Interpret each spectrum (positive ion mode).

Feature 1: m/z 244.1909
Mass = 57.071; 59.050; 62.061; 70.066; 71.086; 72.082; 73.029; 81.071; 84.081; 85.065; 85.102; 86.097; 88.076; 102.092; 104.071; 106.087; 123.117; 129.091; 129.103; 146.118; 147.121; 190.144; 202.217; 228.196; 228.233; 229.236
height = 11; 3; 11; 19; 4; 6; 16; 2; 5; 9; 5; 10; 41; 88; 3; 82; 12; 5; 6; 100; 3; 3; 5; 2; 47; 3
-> Ion formula C13H26NO3+; adduct and structure open. This scan alone may not settle the call. Estimated probability 0.97. Retention 4.0 min. Collision energy 35.
Fragment ions: 57.071: C4H9+ (C9H17NO3 lost); 62.061: C2H8NO+ (C11H18O2 lost); 70.066: C4H8N+ (C9H18O3 lost); 71.086: C5H11+ (C8H15NO3 lost); 72.082: C4H10N+ (C9H16O3 lost); 73.029: C3H5O2+ (C10H21NO lost); 84.081: C5H10N+ (C8H16O3 lost); 85.065: C5H9O+ (C8H17NO2 lost); 85.102: C6H13+ (C7H13NO3 lost); 86.097: C5H12N+ (C8H14O3 lost); 88.076: C4H10NO+ (C9H16O2 lost); 102.092: C5H12NO+ (C8H14O2 lost); 106.087: C4H12NO2+ (C9H14O lost); 123.117: C9H15+ (C4H11NO3 lost); 129.091: C7H13O2+ (C6H13NO lost); 146.118: C7H16NO2+ (C6H10O lost)

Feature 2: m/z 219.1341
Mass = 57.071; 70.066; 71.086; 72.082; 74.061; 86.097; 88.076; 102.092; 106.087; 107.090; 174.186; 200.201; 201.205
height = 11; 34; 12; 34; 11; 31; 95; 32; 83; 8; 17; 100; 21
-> Ion formula C9H19N2O4+; adduct and structure open. Estimated probability 0.93. The spectrum may be mixed. Retention 4.0 min. Collision energy 35.
Fragment ions: 57.071: C4H9+ (C5H10N2O4 lost); 70.066: C4H8N+ (C5H11NO4 lost); 71.086: C5H11+ (C4H8N2O4 lost); 72.082: C4H10N+ (C5H9NO4 lost); 74.061: C3H8NO+ (C6H11NO3 lost); 86.097: C5H12N+ (C4H7NO4 lost); 88.076: C4H10NO+ (C5H9NO3 lost); 102.092: C5H12NO+ (C4H7NO3 lost); 106.087: C4H12NO2+ (C5H7NO2 lost)

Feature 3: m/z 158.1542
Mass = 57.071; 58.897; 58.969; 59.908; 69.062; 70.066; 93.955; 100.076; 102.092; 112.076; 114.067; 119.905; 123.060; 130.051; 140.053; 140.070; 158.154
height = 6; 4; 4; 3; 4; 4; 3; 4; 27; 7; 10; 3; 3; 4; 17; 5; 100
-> Ion formula probably C9H20NO+. The spectrum may be mixed. Retention 4.0 min. Collision energy 35.

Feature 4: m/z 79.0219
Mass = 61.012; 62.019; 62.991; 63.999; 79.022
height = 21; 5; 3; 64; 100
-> Ion formula probably C2H7OS+. Estimated probability 0.90. Retention 4.1 min. Collision energy 35.
Structure candidates for C2H6OS [M+H]+, most likely first: Dimethyl sulfoxide, C[S+](C)[O-] 0.41; 2-Mercaptoethanol, OCCS 0.04; other 0.55
Fragment ions: 61.012: C2H5S+ (H2O lost); 79.022: C2H7OS+ precursor

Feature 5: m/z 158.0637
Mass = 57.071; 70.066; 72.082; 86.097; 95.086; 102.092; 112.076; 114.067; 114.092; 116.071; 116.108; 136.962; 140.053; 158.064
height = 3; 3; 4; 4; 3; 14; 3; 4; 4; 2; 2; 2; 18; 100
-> Ion formula probably C7H12NOS+. Estimated probability 0.64. The spectrum may be mixed. Retention 4.1 min. Collision energy 35.
Structure candidates for C7H11NOS [M+H]+, most likely first: 7-methyl-6-oxa-1-thia-4-azaspiro[4.4]non-7-ene, CC1=CCC2(NCCS2)O1 0.13; other 0.87
Fragment ions: 57.071: C4H9+ (C3H3NOS lost); 70.066: C4H8N+ (C3H4OS lost); 72.082: C4H10N+ (C3H2OS lost); 86.097: C5H12N+ (C2OS lost); 95.086: C7H11+ (HNOS lost); 112.076: C6H10NO+ (CH2S lost); 114.092: C6H12NO+ (CS lost); 140.053: C7H10NS+ (H2O lost); 158.064: C7H12NOS+ precursor

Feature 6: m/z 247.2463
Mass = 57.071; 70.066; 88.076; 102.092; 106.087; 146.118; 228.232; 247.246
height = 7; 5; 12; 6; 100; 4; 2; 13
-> Ion formula C14H32NO2+; adduct and structure open. What was isolated is the M+1 isotope of that ion. Estimated probability 0.98. Retention 4.0 min. Collision energy 35.

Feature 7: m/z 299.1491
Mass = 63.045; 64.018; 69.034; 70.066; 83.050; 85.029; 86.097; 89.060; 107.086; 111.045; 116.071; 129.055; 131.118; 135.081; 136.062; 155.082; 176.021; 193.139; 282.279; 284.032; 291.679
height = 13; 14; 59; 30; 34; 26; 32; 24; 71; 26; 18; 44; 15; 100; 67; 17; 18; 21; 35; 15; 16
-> Small ions: 155.082 C7H11N2O2+, 136.062 C5H6N5+, 135.081 C9H11O+, 129.055 C6H9O3+, 116.071 C5H10NO2+, 111.045 C6H7O2+, 107.086 C8H11+, 89.060 C4H9O2+, 86.097 C5H12N+, 85.029 C4H5O2+, 83.050 C5H7O+, 70.066 C4H8N+, 69.034 C4H5O+, 64.018 C4H2N+. Retention 4.0 min. Collision energy 35.

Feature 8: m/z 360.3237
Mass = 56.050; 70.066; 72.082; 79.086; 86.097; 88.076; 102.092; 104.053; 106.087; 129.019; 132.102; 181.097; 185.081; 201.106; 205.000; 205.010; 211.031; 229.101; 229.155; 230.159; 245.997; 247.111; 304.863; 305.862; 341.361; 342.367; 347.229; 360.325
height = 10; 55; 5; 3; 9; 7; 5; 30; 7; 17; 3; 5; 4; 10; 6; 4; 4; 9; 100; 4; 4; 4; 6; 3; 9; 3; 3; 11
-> Ion formula C22H43NNaO+; adduct and structure open. This ion alone may not settle the call. Retention 4.0 min. Collision energy 35.

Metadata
Source: Bacteroides thetaiotaomicron
MS platform: Thermo Q-Exactive HF
Study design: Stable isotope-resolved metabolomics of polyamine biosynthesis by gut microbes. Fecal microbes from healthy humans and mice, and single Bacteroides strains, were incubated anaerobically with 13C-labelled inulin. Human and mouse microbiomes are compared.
Sample metadata: material: microbial cells; strain: ATCC 29148; time: 24 h; treatment: 13C-labelled inulin tracer; method: HILIC-HRMS
Study: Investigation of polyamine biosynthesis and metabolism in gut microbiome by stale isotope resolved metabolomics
